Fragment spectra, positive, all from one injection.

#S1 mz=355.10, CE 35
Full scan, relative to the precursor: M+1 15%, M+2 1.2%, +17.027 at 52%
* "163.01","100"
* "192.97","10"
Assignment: Ion formula probably C16H19O9+. The call may need more than this one scan. It comes off at 6.4 min.

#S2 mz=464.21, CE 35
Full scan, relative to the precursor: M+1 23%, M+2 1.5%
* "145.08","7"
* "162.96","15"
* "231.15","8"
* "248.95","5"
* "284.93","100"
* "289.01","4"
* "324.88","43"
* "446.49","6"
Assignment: Ion formula probably C20H34NO11+. The call may need more than this one scan. It comes off at 6.4 min.

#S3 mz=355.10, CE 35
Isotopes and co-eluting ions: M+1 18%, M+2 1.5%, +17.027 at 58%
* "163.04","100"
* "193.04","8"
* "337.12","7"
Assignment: [M+H]+ of C16H18O9; a weak lead is Chlorogenic Acid, O=C(C=Cc1ccc(O)c(O)c1)OC1CC(O)(C(=O)O)CC(O)C1O or something close to it. The call may need more than this one scan. It comes off at 6.5 min.
Ranked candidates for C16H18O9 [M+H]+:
Chlorogenic Acid, O=C(C=Cc1ccc(O)c(O)c1)OC1CC(O)(C(=O)O)CC(O)C1O, p=38%
Cryptochlorogenic acid, O=C(C=Cc1ccc(O)c(O)c1)OC1C(O)CC(O)(C(=O)O)CC1O, p=9%
1-Caffeoylquinic acid, O=C(C=Cc1ccc(O)c(O)c1)OC1(C(=O)O)CC(O)C(O)C(O)C1, p=7%
O=C(C=Cc1ccc(O)c(O)c1)OC1CC(O)C(C(=O)O)C(O)C1O, p=3%
O=C(C=Cc1ccc(O)c(O)c1)OC(=O)C1(O)CC(O)C(O)C(O)C1, p=3%
none of these, p=40%

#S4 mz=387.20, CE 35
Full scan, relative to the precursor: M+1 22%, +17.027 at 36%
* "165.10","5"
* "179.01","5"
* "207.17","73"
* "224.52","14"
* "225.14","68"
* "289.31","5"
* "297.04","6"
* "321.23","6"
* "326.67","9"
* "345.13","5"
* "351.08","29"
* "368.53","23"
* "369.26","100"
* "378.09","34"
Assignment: Ion formula probably C19H31O8+. The call may need more than this one scan. It comes off at 6.5 min.

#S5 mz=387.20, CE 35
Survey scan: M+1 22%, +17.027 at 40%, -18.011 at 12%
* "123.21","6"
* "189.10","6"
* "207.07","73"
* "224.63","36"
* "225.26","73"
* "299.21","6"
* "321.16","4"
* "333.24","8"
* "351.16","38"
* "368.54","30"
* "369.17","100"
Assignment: Ion formula probably C19H31O8+. The call may need more than this one scan. It comes off at 6.5 min.

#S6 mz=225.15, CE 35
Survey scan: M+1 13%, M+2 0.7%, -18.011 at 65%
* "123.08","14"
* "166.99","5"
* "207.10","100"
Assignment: Ion formula probably C13H21O3+. The call may need more than this one scan. It comes off at 6.5 min.

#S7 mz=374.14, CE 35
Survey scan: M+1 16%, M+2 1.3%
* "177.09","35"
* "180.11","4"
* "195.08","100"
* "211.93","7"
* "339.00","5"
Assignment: Ion formula probably C16H24NO9+. The call may need more than this one scan. It comes off at 6.3 min.
Ranked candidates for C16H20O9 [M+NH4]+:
O=C(O)CC(=O)OCC1OC(OCc2ccccc2)C(O)C(O)C1O, p=31%
none of these, p=69%

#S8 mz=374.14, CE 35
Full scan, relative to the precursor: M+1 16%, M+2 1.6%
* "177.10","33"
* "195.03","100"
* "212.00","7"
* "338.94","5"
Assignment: Ion formula probably C16H24NO9+. The call may need more than this one scan. It comes off at 6.3 min.

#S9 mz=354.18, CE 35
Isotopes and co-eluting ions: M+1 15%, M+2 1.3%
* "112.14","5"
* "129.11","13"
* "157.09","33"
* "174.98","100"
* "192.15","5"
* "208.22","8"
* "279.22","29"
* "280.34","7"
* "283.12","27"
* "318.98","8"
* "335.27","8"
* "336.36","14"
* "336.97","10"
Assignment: Ion formula probably C14H28NO9+. The call may need more than this one scan. It comes off at 6.4 min.

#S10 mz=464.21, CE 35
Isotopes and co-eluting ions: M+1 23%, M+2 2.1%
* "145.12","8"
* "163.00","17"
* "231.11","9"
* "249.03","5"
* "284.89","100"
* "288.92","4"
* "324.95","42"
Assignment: Ion formula probably C20H34NO11+. The call may need more than this one scan. It comes off at 6.3 min.

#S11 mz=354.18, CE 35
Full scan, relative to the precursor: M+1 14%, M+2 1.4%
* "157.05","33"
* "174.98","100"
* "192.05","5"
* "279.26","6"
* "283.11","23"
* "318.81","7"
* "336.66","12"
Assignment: Ion formula probably C14H28NO9+. The call may need more than this one scan. It comes off at 6.3 min.

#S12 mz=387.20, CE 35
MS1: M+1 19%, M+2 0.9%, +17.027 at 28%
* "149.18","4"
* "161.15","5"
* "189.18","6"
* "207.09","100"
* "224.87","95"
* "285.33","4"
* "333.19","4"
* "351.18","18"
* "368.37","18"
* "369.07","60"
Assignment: Ion formula probably C19H31O8+. The call may need more than this one scan. It comes off at 6.4 min.

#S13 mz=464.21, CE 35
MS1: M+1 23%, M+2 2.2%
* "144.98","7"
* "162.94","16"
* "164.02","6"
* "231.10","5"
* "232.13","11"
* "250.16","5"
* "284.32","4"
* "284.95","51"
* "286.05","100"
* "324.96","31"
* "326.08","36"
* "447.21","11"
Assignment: Ion formula probably C20H34NO11+. The call may need more than this one scan. It comes off at 6.4 min.

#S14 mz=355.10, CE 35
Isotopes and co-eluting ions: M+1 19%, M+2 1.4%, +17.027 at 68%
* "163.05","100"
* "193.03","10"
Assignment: Ion formula probably C16H19O9+. The call may need more than this one scan. It comes off at 6.5 min.

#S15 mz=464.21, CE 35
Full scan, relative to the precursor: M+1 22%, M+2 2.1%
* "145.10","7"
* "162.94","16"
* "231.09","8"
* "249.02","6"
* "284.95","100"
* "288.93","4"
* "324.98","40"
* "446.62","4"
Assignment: Ion formula probably C20H34NO11+. The call may need more than this one scan. It comes off at 6.4 min.

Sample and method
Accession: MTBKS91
